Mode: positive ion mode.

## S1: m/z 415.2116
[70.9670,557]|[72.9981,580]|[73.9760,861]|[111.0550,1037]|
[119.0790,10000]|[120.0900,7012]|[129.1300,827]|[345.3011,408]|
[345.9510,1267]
Best ion formula, uncertain: C24H31O6+. Much of the strong signal is not assigned to this ion. Elutes at 2253 s.

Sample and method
Species: Homo sapiens
MS platform: Orbitrap Eclipse
Preparation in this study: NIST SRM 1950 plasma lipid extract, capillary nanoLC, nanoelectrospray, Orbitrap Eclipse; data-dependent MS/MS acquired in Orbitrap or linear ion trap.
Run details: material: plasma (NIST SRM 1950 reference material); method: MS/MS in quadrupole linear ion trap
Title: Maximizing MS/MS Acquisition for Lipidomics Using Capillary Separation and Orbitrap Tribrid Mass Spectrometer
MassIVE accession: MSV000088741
